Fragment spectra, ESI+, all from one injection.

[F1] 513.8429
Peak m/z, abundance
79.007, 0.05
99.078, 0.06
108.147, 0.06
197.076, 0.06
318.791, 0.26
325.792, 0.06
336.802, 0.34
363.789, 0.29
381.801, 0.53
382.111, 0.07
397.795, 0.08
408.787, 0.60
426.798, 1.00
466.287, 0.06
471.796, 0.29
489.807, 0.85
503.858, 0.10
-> Likely inorganic or metal-containing ion. Observed at 12.9 min.

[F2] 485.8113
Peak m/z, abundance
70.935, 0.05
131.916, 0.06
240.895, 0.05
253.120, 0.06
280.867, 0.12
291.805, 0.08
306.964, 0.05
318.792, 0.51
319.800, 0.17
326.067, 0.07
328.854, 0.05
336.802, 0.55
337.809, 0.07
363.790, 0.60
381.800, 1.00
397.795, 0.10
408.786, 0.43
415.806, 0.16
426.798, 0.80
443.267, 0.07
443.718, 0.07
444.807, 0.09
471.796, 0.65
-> Likely inorganic or metal-containing ion. Observed at 12.9 min.

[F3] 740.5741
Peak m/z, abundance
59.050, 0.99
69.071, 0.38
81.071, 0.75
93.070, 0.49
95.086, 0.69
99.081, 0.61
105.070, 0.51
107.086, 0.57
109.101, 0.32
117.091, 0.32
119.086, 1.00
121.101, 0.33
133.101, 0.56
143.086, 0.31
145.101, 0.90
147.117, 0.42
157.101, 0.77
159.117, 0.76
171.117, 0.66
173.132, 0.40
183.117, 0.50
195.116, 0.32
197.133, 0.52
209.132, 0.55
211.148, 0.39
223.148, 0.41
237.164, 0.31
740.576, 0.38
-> Small ions: 143.086 C11H11+, 121.101 C9H13+, 119.086 C9H11+, 117.091 C6H13O2+, 109.101 C8H13+, 107.086 C8H11+, 105.070 C8H9+, 99.081 C6H11O+, 95.086 C7H11+, 93.070 C7H9+, 81.071 C6H9+, 69.071 C5H9+. No formula scored well. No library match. Observed at 13.0 min.

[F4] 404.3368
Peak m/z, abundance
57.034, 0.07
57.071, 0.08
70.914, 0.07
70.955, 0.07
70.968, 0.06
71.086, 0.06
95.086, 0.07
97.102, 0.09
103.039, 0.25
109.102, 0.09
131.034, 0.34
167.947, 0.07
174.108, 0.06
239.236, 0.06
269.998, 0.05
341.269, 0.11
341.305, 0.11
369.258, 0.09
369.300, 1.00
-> Small ions: 109.102 C8H13+, 103.039 C4H7O3+, 97.102 C7H13+, 95.086 C7H11+, 71.086 C5H11+. No formula scored well. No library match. Observed at 13.0 min.

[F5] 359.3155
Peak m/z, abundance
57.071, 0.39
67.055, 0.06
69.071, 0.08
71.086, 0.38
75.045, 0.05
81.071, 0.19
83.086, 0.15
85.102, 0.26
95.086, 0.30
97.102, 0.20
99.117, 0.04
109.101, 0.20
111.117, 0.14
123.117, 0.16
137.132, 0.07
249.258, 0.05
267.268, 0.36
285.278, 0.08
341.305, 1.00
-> Likely the lipid MG 18:0 (C21H42O4, [M+H]+). Observed at 13.0 min.
Peaks: 57.071: C4H9+; 67.055: C5H7+; 69.071: C5H9+; 71.086: C5H11+; 75.045: C3H7O2+; 81.071: C6H9+; 83.086: C6H11+; 85.102: C6H13+; 95.086: C7H11+; 97.102: C7H13+; 99.117: C7H15+; 109.101: C8H13+; 111.117: C8H15+; 123.117: C9H15+; 137.132: C10H17+; 249.258: C18H33+

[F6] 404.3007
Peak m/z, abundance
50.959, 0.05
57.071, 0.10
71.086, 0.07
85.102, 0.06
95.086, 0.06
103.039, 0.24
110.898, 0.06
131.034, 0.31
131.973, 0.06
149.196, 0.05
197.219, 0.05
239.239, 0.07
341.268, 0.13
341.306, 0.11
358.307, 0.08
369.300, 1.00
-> Small ions: 103.039 C4H7O3+, 95.086 C7H11+, 85.102 C6H13+, 71.086 C5H11+. No formula scored well. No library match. Observed at 13.0 min.

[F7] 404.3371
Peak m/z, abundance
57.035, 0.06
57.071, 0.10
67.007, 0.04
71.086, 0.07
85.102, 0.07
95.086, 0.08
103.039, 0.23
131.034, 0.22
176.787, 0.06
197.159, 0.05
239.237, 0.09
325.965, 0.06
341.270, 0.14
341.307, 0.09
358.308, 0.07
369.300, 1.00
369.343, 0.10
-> Ion formula probably C22H46NO5+. Observed at 13.1 min.

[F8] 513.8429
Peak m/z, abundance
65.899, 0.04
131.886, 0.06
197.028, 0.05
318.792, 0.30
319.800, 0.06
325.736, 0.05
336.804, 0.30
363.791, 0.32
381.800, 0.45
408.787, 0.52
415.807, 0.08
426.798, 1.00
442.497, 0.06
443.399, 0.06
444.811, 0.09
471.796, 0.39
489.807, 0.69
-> Likely inorganic or metal-containing ion. Observed at 13.2 min.

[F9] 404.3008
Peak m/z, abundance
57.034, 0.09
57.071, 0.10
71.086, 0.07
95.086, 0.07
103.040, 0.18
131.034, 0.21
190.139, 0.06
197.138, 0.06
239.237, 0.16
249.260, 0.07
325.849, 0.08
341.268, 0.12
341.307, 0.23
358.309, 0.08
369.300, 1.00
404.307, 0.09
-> Small ions: 103.040 C4H7O3+, 95.086 C7H11+, 71.086 C5H11+, 57.071 C4H9+. No formula scored well. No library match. Observed at 13.2 min.

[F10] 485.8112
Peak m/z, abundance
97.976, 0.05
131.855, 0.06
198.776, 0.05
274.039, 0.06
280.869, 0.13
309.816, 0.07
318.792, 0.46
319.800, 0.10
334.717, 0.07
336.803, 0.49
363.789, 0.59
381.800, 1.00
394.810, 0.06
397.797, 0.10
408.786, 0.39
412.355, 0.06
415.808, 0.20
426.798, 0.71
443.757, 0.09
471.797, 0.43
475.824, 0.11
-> Likely inorganic or metal-containing ion. Observed at 13.2 min.

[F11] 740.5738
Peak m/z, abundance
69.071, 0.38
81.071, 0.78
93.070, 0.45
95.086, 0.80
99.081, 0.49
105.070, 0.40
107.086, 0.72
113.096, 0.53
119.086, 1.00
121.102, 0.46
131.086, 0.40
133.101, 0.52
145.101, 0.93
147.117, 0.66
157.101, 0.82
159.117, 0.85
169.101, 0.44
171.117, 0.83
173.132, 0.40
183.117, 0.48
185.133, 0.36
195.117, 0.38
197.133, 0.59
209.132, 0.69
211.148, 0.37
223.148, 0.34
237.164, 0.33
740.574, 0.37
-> Small ions: 159.117 C12H15+, 157.101 C12H13+, 147.117 C11H15+, 131.086 C10H11+, 121.102 C9H13+, 119.086 C9H11+, 113.096 C7H13O+, 107.086 C8H11+, 105.070 C8H9+, 99.081 C6H11O+, 95.086 C7H11+, 93.070 C7H9+, 81.071 C6H9+, 69.071 C5H9+. No formula scored well. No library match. Observed at 13.2 min.

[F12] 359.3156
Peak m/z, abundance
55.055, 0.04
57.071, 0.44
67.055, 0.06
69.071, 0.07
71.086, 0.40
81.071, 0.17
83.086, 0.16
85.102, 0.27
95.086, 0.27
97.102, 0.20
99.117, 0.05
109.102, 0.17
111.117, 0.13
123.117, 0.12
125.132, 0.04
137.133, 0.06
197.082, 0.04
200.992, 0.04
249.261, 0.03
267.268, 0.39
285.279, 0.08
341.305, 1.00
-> Likely the lipid MG 18:0 (C21H42O4, [M+H]+). Observed at 13.3 min.
Peaks: 57.071: C4H9+; 67.055: C5H7+; 69.071: C5H9+; 71.086: C5H11+; 81.071: C6H9+; 83.086: C6H11+; 85.102: C6H13+; 95.086: C7H11+; 97.102: C7H13+; 99.117: C7H15+; 109.102: C8H13+; 111.117: C8H15+; 123.117: C9H15+; 137.133: C10H17+

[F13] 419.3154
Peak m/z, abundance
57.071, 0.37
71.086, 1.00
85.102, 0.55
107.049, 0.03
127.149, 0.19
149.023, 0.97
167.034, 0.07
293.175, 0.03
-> Small ions: 127.149 C9H19+, 85.102 C6H13+, 71.086 C5H11+. No formula scored well. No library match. Observed at 13.3 min.

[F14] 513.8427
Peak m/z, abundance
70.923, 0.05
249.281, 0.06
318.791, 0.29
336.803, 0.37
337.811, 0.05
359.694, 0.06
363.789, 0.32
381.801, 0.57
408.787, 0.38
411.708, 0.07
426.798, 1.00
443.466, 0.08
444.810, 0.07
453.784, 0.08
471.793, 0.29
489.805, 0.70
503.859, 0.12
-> Likely inorganic or metal-containing ion. Observed at 13.3 min.

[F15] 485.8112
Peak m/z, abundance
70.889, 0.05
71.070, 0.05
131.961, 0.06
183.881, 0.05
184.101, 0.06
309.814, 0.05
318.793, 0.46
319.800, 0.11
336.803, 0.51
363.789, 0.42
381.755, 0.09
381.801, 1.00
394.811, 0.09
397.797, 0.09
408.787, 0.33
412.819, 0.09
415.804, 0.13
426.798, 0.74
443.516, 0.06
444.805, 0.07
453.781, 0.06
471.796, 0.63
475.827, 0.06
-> Likely inorganic or metal-containing ion. Observed at 13.3 min.

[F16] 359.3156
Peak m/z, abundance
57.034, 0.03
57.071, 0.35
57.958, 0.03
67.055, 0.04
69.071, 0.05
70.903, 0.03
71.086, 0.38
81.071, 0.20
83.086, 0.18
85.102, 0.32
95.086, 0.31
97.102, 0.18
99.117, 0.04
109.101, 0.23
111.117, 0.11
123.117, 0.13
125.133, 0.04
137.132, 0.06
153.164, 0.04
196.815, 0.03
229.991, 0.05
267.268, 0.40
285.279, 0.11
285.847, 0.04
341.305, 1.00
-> Likely the lipid MG 18:0 (C21H42O4, [M+H]+). Observed at 13.4 min.
Peaks: 57.071: C4H9+; 67.055: C5H7+; 69.071: C5H9+; 71.086: C5H11+; 81.071: C6H9+; 83.086: C6H11+; 85.102: C6H13+; 95.086: C7H11+; 97.102: C7H13+; 109.101: C8H13+; 111.117: C8H15+; 123.117: C9H15+; 125.133: C9H17+; 153.164: C11H21+

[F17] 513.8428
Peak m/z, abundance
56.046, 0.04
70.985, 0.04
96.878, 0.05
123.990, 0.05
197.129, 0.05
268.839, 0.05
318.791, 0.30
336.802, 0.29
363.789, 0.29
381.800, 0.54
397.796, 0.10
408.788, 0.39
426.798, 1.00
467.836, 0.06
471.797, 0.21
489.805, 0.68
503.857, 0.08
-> Likely inorganic or metal-containing ion. Observed at 13.4 min.

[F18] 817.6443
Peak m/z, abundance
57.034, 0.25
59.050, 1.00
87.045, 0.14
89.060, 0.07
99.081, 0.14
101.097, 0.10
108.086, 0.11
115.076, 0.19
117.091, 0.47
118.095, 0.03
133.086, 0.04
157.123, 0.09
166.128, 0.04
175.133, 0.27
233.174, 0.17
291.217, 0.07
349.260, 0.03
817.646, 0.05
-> Ion formula probably C42H90NO13+. What was isolated is the M+1 isotope of that ion. Observed at 13.4 min.

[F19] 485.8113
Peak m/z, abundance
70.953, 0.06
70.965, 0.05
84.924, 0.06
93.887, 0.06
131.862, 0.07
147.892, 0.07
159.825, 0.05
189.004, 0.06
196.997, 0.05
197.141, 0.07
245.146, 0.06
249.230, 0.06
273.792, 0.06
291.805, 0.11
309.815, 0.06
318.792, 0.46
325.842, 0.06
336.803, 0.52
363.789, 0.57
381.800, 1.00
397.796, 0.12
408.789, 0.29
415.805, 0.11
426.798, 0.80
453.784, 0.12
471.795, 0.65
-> Likely inorganic or metal-containing ion. Observed at 13.4 min.

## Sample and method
Organism: Natronolimnobius innermongolicus
MS platform: Q Exactive
Run details: material: archaeal cells, intact polar lipids; strain: JCM 12255
Project: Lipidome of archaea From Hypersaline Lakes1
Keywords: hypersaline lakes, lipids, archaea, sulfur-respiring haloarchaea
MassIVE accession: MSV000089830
